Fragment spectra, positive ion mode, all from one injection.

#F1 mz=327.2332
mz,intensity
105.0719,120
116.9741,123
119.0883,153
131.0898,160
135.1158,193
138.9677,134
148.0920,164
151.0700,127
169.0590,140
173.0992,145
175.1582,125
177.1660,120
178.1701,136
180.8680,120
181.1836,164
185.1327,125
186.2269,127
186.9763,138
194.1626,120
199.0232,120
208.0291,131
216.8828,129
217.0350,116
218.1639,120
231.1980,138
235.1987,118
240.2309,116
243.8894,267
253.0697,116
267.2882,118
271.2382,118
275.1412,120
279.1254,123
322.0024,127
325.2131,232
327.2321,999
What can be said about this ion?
Tentative composition C20H32NaO2+. This scan alone may not settle the call. Much of the strong signal is not assigned to this ion. Retention time: 12.2 min.

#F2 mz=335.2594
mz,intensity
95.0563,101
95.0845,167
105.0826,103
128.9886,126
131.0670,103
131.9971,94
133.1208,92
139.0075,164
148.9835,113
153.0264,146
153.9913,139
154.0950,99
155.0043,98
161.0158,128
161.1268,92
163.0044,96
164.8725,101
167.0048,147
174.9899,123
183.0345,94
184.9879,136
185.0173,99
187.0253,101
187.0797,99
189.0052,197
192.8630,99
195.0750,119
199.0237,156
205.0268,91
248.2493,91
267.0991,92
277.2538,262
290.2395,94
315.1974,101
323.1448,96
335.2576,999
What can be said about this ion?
Tentative composition C19H36NaO3+. This ion alone may not settle the call. Much of the strong signal is not assigned to this ion. Retention time: 12.2 min.

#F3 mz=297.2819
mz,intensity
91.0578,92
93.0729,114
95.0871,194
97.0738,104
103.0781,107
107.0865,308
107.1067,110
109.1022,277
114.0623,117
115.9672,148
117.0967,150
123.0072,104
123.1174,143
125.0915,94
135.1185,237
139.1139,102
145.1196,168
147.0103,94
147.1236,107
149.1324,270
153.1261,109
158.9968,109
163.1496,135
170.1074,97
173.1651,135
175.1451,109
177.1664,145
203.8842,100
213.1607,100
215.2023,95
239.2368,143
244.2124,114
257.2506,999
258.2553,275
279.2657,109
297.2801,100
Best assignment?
Tentative formulas, best first: C19H37O2+ 0.32. Low-mass fragments fit 123.1174 C9H15+, 109.1022 C8H13+, 95.0871 C7H11+. Retention time: 12.5 min.

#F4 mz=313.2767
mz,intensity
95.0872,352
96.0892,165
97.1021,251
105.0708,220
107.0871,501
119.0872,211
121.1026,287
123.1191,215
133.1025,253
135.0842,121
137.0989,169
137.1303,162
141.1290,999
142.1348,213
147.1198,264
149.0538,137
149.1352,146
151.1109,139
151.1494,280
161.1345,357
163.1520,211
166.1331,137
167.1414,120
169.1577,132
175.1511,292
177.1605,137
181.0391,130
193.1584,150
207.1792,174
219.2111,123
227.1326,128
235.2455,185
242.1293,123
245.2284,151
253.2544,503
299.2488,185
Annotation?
Tentative composition C19H37O3+. This scan alone may not settle the call. Retention time: 12.3 min.

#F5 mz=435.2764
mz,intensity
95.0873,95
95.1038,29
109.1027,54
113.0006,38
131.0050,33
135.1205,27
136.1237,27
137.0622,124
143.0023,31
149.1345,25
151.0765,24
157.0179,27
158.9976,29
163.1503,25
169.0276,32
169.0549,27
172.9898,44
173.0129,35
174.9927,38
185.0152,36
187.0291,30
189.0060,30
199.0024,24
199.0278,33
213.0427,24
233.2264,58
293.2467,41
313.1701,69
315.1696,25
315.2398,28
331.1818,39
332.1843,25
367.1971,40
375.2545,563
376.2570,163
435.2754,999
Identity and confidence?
Tentative composition C25H39O6+. Estimated probability 0.53. Retention time: 12.4 min.
Peaks:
  m/z 435.2754 C25H39O6+ precursor
  m/z 375.2545 C23H35O4+ loss of C2H4O2
  m/z 293.2467 C19H33O2+
  m/z 233.2264 C17H29+
  m/z 151.0765 C9H11O2+
  m/z 109.1027 C8H13+
  m/z 95.0873 C7H11+

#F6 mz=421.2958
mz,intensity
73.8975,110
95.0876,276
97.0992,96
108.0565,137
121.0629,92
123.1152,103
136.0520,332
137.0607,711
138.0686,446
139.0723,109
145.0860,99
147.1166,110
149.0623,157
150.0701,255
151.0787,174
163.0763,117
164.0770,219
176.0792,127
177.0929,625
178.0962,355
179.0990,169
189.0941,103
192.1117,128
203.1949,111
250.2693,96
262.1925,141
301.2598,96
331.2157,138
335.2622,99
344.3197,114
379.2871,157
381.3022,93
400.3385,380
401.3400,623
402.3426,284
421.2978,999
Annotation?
Losses from the precursor: C2H2O to 379.2871. Retention time: 12.4 min.

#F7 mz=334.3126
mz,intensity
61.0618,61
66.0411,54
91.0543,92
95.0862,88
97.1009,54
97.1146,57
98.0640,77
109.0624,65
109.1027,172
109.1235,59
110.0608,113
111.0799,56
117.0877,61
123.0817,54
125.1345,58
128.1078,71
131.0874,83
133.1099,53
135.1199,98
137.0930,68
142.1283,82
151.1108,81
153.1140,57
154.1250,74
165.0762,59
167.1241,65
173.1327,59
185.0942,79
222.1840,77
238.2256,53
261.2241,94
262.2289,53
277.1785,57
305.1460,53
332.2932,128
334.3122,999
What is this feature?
Tentative composition C22H40NO+. This scan alone may not settle the call. Retention time: 12.7 min.

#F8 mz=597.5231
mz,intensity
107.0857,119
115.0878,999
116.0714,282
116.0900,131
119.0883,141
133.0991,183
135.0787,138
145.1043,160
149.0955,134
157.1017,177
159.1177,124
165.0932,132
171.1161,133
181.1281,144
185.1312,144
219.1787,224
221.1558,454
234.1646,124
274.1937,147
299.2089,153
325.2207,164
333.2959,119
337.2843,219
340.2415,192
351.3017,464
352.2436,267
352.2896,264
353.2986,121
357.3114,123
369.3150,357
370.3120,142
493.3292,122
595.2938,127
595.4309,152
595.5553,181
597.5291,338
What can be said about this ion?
Low-mass fragments fit 116.0714 C5H10NO2+, 115.0878 C5H11N2O+. Retention time: 12.7 min.

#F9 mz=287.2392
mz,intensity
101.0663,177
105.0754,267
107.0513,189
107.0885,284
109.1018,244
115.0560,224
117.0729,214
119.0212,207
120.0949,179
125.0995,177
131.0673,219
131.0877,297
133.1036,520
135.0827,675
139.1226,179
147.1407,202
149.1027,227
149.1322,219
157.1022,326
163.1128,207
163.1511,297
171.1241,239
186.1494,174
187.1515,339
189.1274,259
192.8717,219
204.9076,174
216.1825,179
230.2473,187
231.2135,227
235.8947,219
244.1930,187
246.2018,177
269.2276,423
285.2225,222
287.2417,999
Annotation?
Losses from the precursor: H2O to 269.2276. Low-mass fragments fit 109.1018 C8H13+. Retention time: 12.3 min.

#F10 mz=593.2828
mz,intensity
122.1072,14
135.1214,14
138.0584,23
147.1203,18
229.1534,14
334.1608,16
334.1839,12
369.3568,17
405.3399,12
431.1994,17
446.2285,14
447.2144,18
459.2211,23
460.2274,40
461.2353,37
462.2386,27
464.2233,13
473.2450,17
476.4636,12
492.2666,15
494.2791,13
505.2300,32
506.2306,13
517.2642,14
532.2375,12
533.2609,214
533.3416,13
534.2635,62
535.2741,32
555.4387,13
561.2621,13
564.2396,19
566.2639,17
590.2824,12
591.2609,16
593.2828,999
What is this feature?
Tentative composition C35H37N4O5+. This scan alone may not settle the call. Estimated probability 0.53. Retention time: 12.3 min.
Peaks:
  m/z 593.2828 C35H37N4O5+ precursor
  m/z 566.2639 C34H36N3O5+ loss of HCN
  m/z 535.2741 C33H35N4O3+ loss of C2H2O2
  m/z 533.2609 C33H33N4O3+ loss of C2H4O2
  m/z 494.2791 C32H36N3O2+ loss of C3HNO3
  m/z 492.2666 C32H34N3O2+
  m/z 461.2353 C30H29N4O+
  m/z 446.2285 C28H32NO4+
  m/z 334.1839 C22H24NO2+
  m/z 334.1608 C25H20N+
  m/z 229.1534 C11H21N2O3+

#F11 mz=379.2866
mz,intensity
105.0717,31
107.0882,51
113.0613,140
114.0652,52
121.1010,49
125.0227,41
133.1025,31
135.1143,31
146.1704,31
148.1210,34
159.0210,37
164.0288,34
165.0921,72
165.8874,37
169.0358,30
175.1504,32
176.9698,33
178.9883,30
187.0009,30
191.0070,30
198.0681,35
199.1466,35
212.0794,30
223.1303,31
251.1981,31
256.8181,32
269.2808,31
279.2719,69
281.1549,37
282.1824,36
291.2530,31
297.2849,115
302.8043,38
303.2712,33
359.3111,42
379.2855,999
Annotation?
Tentative composition C23H39O4+. This scan alone may not settle the call. Retention time: 12.5 min.

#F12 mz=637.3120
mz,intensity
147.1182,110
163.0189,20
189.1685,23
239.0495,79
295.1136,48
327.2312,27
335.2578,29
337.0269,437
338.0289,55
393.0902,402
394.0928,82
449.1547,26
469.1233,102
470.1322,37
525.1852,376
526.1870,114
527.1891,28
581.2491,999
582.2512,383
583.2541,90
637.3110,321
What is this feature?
Tentative formulas, best first: C29H49O15+ 0.12. Losses from the precursor: C4H8 to 581.2491. Retention time: 12.3 min.

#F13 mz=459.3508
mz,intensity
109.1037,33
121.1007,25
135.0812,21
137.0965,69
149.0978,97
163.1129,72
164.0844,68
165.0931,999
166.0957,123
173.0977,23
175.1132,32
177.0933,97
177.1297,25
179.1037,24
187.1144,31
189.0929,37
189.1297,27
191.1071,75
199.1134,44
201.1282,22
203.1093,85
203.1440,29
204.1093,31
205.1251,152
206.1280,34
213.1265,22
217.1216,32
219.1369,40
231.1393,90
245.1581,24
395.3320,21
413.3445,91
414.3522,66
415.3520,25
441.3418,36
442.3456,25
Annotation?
Ion C29H47O4+, likely [M+H]+ of C29H46O4; structure open. Much of the strong signal is not assigned to this ion. Retention time: 12.7 min.

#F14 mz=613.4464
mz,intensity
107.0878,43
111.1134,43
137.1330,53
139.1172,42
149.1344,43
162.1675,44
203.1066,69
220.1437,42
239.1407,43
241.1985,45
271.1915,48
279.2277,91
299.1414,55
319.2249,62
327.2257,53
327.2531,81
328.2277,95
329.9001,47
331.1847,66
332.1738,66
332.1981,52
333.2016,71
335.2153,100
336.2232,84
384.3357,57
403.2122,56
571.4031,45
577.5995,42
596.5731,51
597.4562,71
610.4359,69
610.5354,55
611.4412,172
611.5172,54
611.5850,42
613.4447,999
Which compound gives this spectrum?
Losses from the precursor: C3H6 to 571.4031. Low-mass fragments fit 149.1344 C11H17+. Retention time: 12.7 min.

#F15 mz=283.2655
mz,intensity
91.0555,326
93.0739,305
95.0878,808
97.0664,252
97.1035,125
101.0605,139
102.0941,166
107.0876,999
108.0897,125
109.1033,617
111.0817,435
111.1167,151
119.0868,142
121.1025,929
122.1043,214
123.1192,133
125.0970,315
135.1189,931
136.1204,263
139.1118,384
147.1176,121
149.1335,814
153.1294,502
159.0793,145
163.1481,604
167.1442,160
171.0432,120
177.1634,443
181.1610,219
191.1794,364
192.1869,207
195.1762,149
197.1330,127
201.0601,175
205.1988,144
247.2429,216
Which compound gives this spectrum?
Composition C18H35O2+; not identified further. This scan alone may not settle the call. Much of the strong signal is not assigned to this ion. Retention time: 12.6 min.

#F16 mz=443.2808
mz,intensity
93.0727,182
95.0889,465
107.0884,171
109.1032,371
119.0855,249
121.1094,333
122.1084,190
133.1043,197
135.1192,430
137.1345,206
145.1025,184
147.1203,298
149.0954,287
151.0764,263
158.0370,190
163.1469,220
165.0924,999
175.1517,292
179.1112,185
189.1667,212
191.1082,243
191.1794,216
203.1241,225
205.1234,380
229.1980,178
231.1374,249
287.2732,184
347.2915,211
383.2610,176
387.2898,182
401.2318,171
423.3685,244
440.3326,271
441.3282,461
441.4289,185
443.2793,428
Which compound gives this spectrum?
Losses from the precursor: C3H6 to 401.2318, C2H4O2 to 383.2610. Retention time: 12.6 min.

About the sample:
Sample origin: Homo sapiens
Instrument: maXis
Study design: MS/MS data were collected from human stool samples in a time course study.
Method: maXis instrument, MS/MS
Material: stool
Project: Human Stool Study from Human Stool
Repository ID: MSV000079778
